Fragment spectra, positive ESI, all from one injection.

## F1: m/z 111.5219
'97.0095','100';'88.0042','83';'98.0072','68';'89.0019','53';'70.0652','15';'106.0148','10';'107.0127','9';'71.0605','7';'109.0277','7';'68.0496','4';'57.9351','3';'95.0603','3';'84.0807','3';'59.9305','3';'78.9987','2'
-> No confident formula. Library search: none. RT = 14.8 min

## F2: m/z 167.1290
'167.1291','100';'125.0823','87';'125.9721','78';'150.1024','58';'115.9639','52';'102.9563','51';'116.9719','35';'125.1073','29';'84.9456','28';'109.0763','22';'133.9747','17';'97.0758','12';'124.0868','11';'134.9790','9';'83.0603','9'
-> Composition C8H15N4+; not identified further. RT = 15.1 min

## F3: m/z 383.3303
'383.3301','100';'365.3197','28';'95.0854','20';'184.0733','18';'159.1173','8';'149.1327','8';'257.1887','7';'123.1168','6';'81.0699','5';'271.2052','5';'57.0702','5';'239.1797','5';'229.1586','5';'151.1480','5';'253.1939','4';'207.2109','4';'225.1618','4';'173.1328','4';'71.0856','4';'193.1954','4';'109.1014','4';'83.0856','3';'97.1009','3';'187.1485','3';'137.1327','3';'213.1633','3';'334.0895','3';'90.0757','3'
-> Neutral losses: H2O to 365.3197. Small ions: 173.1328 C13H17+, 159.1173 C12H15+, 151.1480 C11H19+, 149.1327 C11H17+, 137.1327 C10H17+, 123.1168 C9H15+, 109.1014 C8H13+, 97.1009 C7H13+, 95.0854 C7H11+, 83.0856 C6H11+, 81.0699 C6H9+, 71.0856 C5H11+, 57.0702 C4H9+. No confident formula. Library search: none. RT = 14.8 min

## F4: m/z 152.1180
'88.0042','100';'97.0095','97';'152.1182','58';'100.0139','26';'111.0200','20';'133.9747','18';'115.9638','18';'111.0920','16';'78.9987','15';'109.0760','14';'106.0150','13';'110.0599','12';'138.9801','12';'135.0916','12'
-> Composition C8H14N3+; not identified further. This ion alone may not settle the call. Some main peaks are unassigned, so the spectrum may be mixed. RT = 15.2 min

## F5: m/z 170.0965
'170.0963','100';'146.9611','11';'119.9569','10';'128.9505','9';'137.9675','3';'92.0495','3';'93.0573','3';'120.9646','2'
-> Composition C12H12N+; not identified further. RT = 14.9 min

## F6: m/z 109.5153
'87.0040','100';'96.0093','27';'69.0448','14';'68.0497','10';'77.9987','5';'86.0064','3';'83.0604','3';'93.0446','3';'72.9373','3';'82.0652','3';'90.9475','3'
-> No confident formula. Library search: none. RT = 15.0 min

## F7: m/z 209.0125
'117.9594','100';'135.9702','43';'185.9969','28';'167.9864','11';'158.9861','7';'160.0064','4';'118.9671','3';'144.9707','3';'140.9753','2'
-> Likely inorganic or metal-containing ion. Estimated probability 0.80. RT = 15.2 min

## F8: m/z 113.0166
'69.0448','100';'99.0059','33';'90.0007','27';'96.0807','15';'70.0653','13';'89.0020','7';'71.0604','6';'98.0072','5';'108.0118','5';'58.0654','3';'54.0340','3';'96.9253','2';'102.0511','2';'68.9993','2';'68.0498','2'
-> No confident formula. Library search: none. RT = 14.8 min

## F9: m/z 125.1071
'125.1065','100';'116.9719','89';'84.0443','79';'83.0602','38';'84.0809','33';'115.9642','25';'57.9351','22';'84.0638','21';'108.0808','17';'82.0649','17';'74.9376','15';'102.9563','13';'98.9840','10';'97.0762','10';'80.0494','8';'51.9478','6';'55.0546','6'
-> Ion formula probably C7H13N2+. RT = 15.2 min

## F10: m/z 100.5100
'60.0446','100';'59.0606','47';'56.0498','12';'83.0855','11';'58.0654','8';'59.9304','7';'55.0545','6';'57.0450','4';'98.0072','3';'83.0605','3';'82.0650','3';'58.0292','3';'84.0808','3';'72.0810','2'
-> No confident formula. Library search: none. RT = 15.0 min

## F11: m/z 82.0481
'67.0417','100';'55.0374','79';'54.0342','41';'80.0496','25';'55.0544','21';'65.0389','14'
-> Composition C4H5N2+; not identified further. The selected precursor is its M+1 isotope peak. RT = 14.9 min

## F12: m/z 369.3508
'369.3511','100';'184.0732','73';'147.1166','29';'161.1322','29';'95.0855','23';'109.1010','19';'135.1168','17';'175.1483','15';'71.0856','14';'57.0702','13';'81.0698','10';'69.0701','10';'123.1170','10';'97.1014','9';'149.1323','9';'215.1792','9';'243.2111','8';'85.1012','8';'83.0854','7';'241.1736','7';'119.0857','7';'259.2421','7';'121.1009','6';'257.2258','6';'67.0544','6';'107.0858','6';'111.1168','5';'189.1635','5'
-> Small ions: 161.1322 C12H17+, 149.1323 C11H17+, 147.1166 C11H15+, 135.1168 C10H15+, 123.1170 C9H15+, 121.1009 C9H13+, 119.0857 C9H11+, 111.1168 C8H15+, 109.1010 C8H13+, 107.0858 C8H11+, 97.1014 C7H13+, 95.0855 C7H11+, 85.1012 C6H13+, 83.0854 C6H11+, 81.0698 C6H9+, 71.0856 C5H11+, 69.0701 C5H9+, 67.0544 C5H7+, 57.0702 C4H9+. No confident formula. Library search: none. RT = 15.2 min

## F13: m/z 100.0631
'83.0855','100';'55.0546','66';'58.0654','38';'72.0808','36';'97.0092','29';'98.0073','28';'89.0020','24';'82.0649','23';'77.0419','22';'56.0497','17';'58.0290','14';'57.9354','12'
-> Small ions: 58.0654 C3H8N+, 58.0290 C2H4NO+, 56.0497 C3H6N+, 55.0546 C4H7+. No confident formula. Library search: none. RT = 14.9 min

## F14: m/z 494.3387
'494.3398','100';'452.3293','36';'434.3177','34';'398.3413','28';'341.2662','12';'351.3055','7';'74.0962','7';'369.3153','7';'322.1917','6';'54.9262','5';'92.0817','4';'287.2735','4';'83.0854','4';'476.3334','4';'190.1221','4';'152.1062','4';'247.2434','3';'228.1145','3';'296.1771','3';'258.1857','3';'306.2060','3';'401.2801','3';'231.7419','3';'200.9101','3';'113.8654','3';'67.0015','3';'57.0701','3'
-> Neutral losses: C2H2O to 452.3293, C2H4O2 to 434.3177. Candidate ion formulas, none certain: C28H49NO4P+, score 0.57. The first would be C28H48NO4P as [M+H]+. Under C28H49NO4P+: peaks explained: 452.3293 C26H47NO3P+, 401.2801 C22H42O4P+, 398.3413 C27H44NO+, 369.3153 C26H41O+, 351.3055 C26H39+, 287.2735 C21H35+, 258.1857 C17H24NO+, 190.1221 C12H16NO+, 152.1062 C9H14NO+, 83.0854 C6H11+, 74.0962 C4H12N+, 57.0701 C4H9+. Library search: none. RT = 15.0 min

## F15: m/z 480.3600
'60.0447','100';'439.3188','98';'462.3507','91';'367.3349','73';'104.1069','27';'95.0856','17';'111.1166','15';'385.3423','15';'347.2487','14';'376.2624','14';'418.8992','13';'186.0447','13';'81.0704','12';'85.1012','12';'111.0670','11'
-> Neutral losses: H2O to 462.3507. Small ions: 111.1166 C8H15+, 104.1069 C5H14NO+, 95.0856 C7H11+, 85.1012 C6H13+, 81.0704 C6H9+, 60.0447 C2H6NO+. No confident formula. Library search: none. RT = 14.8 min

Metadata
Source: Homo sapiens
Run details: material: serum (reference material SRM 909c); method: LC-MS/MS positive, data-dependent MS2 setting IE1
Title: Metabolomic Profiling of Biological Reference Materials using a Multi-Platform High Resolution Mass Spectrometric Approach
Tags: Metabolomics, Biofluid
MassIVE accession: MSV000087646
